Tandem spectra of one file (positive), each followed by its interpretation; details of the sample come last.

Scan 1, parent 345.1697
(105.0703 23) = C8H9+, (119.0857 20) = C9H11+, (145.1012 24),
(157.1014 23), (159.1167 21) = C12H15+, (171.1173 23) = C13H15+,
(183.1168 18) = C14H15+, (185.1331 17) = C14H17+, (199.1128 20) = C14H15O+,
(211.1124 18) = C15H15O+, (225.1278 20) = C16H17O+, (239.1438 26) = C17H19O+,
(267.1383 25) = C18H19O2+ loss of C2H6O3, (271.1329 17) = C17H19O3+ loss of C3H6O2, (281.1539 20) = C19H21O2+ loss of CH2O2 + H2O,
(285.1491 29) = C18H21O3+ loss of C2H4O2, (299.1264 23), (299.1639 33),
(313.1440 22) = C19H21O4+ loss of CH4O, (327.1590 40), (327.1960 22),
(345.1692 100) = C20H25O5+ precursor
Annotation?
The ion is C20H25O5+. Eluted at 530 s.

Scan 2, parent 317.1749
(119.0859 21) = C9H11+, (143.0857 17) = C11H11+, (145.1012 24),
(157.1011 24), (159.1170 17) = C12H15+, (171.1170 25) = C13H15+,
(173.0959 21), (183.1169 21) = C14H15+, (197.0971 17) = C14H13O+,
(197.1331 23) = C15H17+, (211.1126 18) = C15H15O+, (211.1479 23) = C16H19+,
(229.1231 20) = C15H17O2+ loss of C4H8O2, (239.1427 20), (243.1375 24),
(253.1595 19) = C18H21O+ loss of CH2O2 + H2O, (257.1175 23) = C16H17O3+ loss of C3H8O, (257.1533 37),
(271.1698 52) = C18H23O2+ loss of CH2O2, (285.1491 18) = C18H21O3+ loss of CH4O, (299.1645 55) = C19H23O3+ loss of H2O,
(317.1752 100) = C19H25O4+ precursor
What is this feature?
Ion C19H25O4+, likely [M+H]+ of C19H24O4; structure open. Eluted at 539 s.

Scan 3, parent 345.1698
(107.0859 20) = C8H11+, (119.0859 20) = C9H11+, (133.1010 27) = C10H13+,
(145.1013 20), (159.1174 21) = C12H15+, (169.1015 21) = C13H13+,
(171.1173 26) = C13H15+, (183.1169 21) = C14H15+, (187.1120 21) = C13H15O+,
(197.1325 37) = C15H17+, (225.1282 32) = C16H17O+, (239.1436 32) = C17H19O+,
(253.1604 24) = C18H21O+ loss of C2H4O4, (257.1542 23) = C17H21O2+ loss of C3H4O3, (267.1380 29) = C18H19O2+ loss of C2H6O3,
(281.1541 27) = C19H21O2+ loss of CH2O2 + H2O, (285.1489 36) = C18H21O3+ loss of C2H4O2, (299.1642 30) = C19H23O3+ loss of CH2O2,
(313.1437 29) = C19H21O4+ loss of CH4O, (327.1587 48), (327.1963 29),
(345.1694 100) = C20H25O5+ precursor
Identity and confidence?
The ion is C20H25O5+. Eluted at 537 s.
Ranked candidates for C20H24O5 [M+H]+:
C=C1CC23CC1CCC2C12CC4OC4C(C)(C(=O)O1)C2C3C(=O)OC (0.19)
C=C1CC23CC1CCC2C12OC1C1CC(C)(C(=O)O1)C2C3C(=O)OC (0.07)
C=C(C)C12CCC(C)C3(CC(c4ccoc4)OC3=O)C1CCC(=O)O2 (0.05)
something else (0.69)

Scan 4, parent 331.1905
(107.0859 22) = C8H11+, (133.1011 24) = C10H13+, (135.0804 29) = C9H11O+,
(157.1013 33), (159.1171 27) = C12H15+, (171.1169 26) = C13H15+,
(177.0343 32), (211.1121 26) = C15H15O+, (215.1066 24) = C14H15O2+,
(225.1281 27) = C16H17O+, (225.1637 25) = C17H21+, (229.1225 24) = C15H17O2+,
(253.1223 23) = C17H17O2+ loss of C3H10O2, (257.9503 83), (267.1739 23),
(271.1333 36) = C17H19O3+ loss of C3H8O, (271.1678 32), (285.1490 23) = C18H21O3+ loss of C2H6O,
(285.1851 35) = C19H25O2+ loss of CH2O2, (313.1441 30), (313.1802 53) = C20H25O3+ loss of H2O,
(331.1906 100) = C20H27O4+ precursor
Identity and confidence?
The ion is C20H27O4+. Eluted at 526 s.

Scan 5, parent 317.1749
(83.0498 27) = C5H7O+, (101.0602 66) = C5H9O2+, (107.0860 23) = C8H11+,
(111.0445 86) = C6H7O2+, (129.0548 61) = C6H9O3+, (135.1169 41) = C10H15+,
(147.0655 31) = C6H11O4+, (153.1276 47) = C10H17O+, (157.1008 18),
(169.1011 21) = C13H13+, (171.1170 23) = C13H15+, (171.1382 20) = C10H19O2+,
(211.1480 23) = C16H19+, (229.1229 18) = C15H17O2+ loss of C4H8O2, (239.1436 19) = C17H19O+ loss of C2H6O3,
(253.1593 20) = C18H21O+ loss of CH2O2 + H2O, (257.1283 100), (257.1544 31) = C17H21O2+ loss of C2H4O2,
(271.1337 18) = C17H19O3+ loss of C2H6O, (271.1698 45) = C18H23O2+ loss of CH2O2, (299.1646 42) = C19H23O3+ loss of H2O,
(317.1762 72) = C19H25O4+ precursor
Best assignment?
The ion is C19H25O4+. Eluted at 509 s.

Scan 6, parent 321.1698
(107.0859 44) = C8H11+, (119.0860 40) = C9H11+, (133.1011 34) = C10H13+,
(145.1013 38), (156.1387 46), (157.1016 34),
(159.0810 34) = C11H11O+, (159.1170 41) = C12H15+, (171.1168 33) = C13H15+,
(173.0965 39), (187.1114 37) = C13H15O+, (201.1275 44) = C14H17O+,
(215.1074 33) = C14H15O2+, (215.1432 48) = C15H19O+, (229.1221 38),
(243.1380 51) = C16H19O2+ loss of C2H6O3, (257.1537 53) = C17H21O2+ loss of CH2O2 + H2O, (261.1477 45),
(275.1645 57) = C17H23O3+ loss of CH2O2, (303.1593 92) = C18H23O4+ loss of H2O, (303.1956 39),
(321.1701 100) = C18H25O5+ precursor
Which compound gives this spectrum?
Ion C18H25O5+, likely [M+H]+ of C18H24O5; structure open. Eluted at 508 s.

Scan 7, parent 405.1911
(93.0706 22) = C7H9+, (95.0861 26) = C7H11+, (105.0704 22) = C8H9+,
(107.0859 33) = C8H11+, (109.0653 26) = C7H9O+, (119.0860 25) = C9H11+,
(123.0809 26) = C8H11O+, (133.1013 35) = C10H13+, (143.0858 23) = C11H11+,
(145.1013 27), (171.1172 31) = C13H15+, (173.0967 23),
(211.1488 23) = C16H19+, (213.0917 22) = C14H13O2+, (285.1495 26) = C18H21O3+,
(299.1643 22) = C19H23O3+, (327.1592 41) = C20H23O4+ loss of C2H6O3, (341.1744 22),
(341.2121 26), (387.1763 33), (387.2182 33),
(405.1912 100) = C22H29O7+ precursor
Identity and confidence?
Ion C22H29O7+, likely [M+H]+ of C22H28O7; structure open. Eluted at 509 s.

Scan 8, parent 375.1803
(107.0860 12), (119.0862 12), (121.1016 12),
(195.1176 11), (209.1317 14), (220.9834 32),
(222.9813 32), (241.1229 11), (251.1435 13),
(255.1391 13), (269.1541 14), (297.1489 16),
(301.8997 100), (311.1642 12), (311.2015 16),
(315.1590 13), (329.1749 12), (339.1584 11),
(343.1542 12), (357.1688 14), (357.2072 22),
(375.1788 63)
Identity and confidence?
Neutral losses: CH4O to 343.1542, CH2O2 to 329.1749, CH2O2 + H2O to 311.1642, C6H12O6 to 195.1176. Small ions: 121.1016 C9H13+, 119.0862 C9H11+, 107.0860 C8H11+. Eluted at 534 s.

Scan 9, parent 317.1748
(107.0859 17) = C8H11+, (119.0857 14) = C9H11+, (133.1013 15) = C10H13+,
(157.1013 21), (159.1170 17) = C12H15+, (171.1170 23) = C13H15+,
(183.1176 15) = C14H15+, (187.1118 15) = C13H15O+, (197.0966 16) = C14H13O+,
(197.1323 16) = C15H17+, (211.1125 17) = C15H15O+, (211.1482 18) = C16H19+,
(215.1068 15) = C14H15O2+, (225.1284 14) = C16H17O+ loss of C3H8O3, (239.1435 16) = C17H19O+ loss of C2H6O3,
(243.1381 14) = C16H19O2+ loss of C3H6O2, (253.1577 19), (257.1173 20) = C16H17O3+ loss of C3H8O,
(257.1535 28), (271.1700 36) = C18H23O2+ loss of CH2O2, (299.1650 43) = C19H23O3+ loss of H2O,
(317.1754 100) = C19H25O4+ precursor
Annotation?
Ion C19H25O4+, likely [M+H]+ of C19H24O4; structure open. Eluted at 517 s.

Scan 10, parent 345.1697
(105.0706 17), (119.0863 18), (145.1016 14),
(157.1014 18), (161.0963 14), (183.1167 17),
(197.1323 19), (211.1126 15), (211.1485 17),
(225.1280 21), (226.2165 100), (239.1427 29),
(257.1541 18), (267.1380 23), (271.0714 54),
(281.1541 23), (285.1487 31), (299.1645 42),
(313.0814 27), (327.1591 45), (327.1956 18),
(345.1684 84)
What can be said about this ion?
Neutral losses: H2O to 327.1591, CH2O2 to 299.1645, C2H4O2 to 285.1487, CH2O2 + H2O to 281.1541. Small ions: 119.0863 C9H11+, 105.0706 C8H9+. Eluted at 505 s.

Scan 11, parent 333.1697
(121.1015 22) = C9H13+, (145.1014 37), (157.1011 32),
(159.1170 30) = C12H15+, (171.1170 26) = C13H15+, (185.1330 23) = C14H17+,
(199.1124 25) = C14H15O+, (213.1277 30) = C15H17O+, (227.1432 33) = C16H19O+,
(241.1228 24) = C16H17O2+ loss of C3H8O3, (255.1385 30) = C17H19O2+ loss of C2H6O3, (255.1755 24) = C18H23O+ loss of CH2O4,
(269.1542 27) = C18H21O2+ loss of CH2O2 + H2O, (273.1494 30) = C17H21O3+ loss of C2H4O2, (273.1853 100),
(287.1647 47) = C18H23O3+ loss of CH2O2, (287.2007 25), (297.1854 27),
(301.1440 26) = C18H21O4+ loss of CH4O, (315.1594 50) = C19H23O4+ loss of H2O, (315.1959 36),
(333.1697 82) = C19H25O5+ precursor
What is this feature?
The ion is C19H25O5+. This scan alone may not settle the call. Eluted at 519 s.

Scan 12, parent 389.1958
(105.0705 16) = C8H9+, (107.0860 18) = C8H11+, (109.1014 13) = C8H13+,
(119.0857 20) = C9H11+, (131.0858 13) = C10H11+, (157.1014 16),
(159.1170 14) = C12H15+, (173.0965 15), (187.1118 16) = C13H15O+,
(251.1429 16) = C18H19O+, (283.1330 13) = C18H19O3+, (283.1695 14) = C19H23O2+,
(297.1488 15) = C19H21O3+ loss of C3H8O3, (297.1857 15) = C20H25O2+ loss of C2H4O4, (311.1652 18) = C20H23O3+ loss of C2H6O3,
(325.1801 18) = C21H25O3+ loss of CH2O2 + H2O, (329.1754 22) = C20H25O4+ loss of C2H4O2, (343.1911 21) = C21H27O4+ loss of CH2O2,
(357.1696 16) = C21H25O5+ loss of CH4O, (371.1839 27), (371.2228 14),
(389.1950 100) = C22H29O6+ precursor
Annotation?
The ion is C22H29O6+. Eluted at 533 s.

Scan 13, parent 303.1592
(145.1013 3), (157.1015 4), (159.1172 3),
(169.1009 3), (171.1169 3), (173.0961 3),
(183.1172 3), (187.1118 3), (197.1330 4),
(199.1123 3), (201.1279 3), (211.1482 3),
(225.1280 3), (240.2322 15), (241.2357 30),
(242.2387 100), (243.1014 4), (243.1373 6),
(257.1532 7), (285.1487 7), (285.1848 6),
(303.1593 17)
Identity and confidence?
The ion is C18H23O4+. Much of the strong signal is not assigned to this ion. Eluted at 523 s.

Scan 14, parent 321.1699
(107.0859 41) = C8H11+, (133.1016 41) = C10H13+, (145.1012 49),
(157.1013 42), (159.1170 60) = C12H15+, (161.0963 34) = C11H13O+,
(171.1168 37) = C13H15+, (173.0963 54), (173.1326 39) = C13H17+,
(187.1120 50) = C13H15O+, (201.0910 38) = C13H13O2+, (215.1074 35) = C14H15O2+,
(215.1435 48) = C15H19O+, (229.1224 47) = C15H17O2+ loss of C3H8O3, (243.1373 60),
(257.1542 52) = C17H21O2+ loss of CH2O2 + H2O, (261.1490 55) = C16H21O3+ loss of C2H4O2, (275.1650 56) = C17H23O3+ loss of CH2O2,
(289.1441 40) = C17H21O4+ loss of CH4O, (303.1594 68) = C18H23O4+ loss of H2O, (303.1959 44),
(321.1698 100) = C18H25O5+ precursor
Which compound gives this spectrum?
Ion C18H25O5+, likely [M+H]+ of C18H24O5; structure open. Eluted at 527 s.

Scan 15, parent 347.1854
(119.0862 22) = C9H11+, (133.1012 22) = C10H13+, (145.1014 20),
(157.1012 23), (171.1170 24) = C13H15+, (185.0968 21) = C13H13O+,
(213.1274 20) = C15H17O+, (223.1478 20), (227.1069 24) = C15H15O2+,
(241.1222 22) = C16H17O2+, (241.1588 21) = C17H21O+, (255.1749 22) = C18H23O+ loss of C2H4O4,
(269.1536 41) = C18H21O2+ loss of C2H6O3, (273.1851 24) = C18H25O2+ loss of C2H2O3, (283.1694 58) = C19H23O2+ loss of CH2O2 + H2O,
(287.1280 23) = C17H19O4+ loss of C3H8O, (287.1643 33) = C18H23O3+ loss of C2H4O2, (301.1790 76),
(311.1640 23), (315.1590 31), (329.1747 62) = C20H25O4+ loss of H2O,
(347.1852 100) = C20H27O5+ precursor
Best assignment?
The ion is C20H27O5+. Eluted at 530 s.

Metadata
Source given for the study: environmental samples
Instrument: Q Exactive
Preparation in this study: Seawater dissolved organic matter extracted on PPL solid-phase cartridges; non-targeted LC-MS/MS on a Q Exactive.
Extract: PPL solid-phase extraction
Setting: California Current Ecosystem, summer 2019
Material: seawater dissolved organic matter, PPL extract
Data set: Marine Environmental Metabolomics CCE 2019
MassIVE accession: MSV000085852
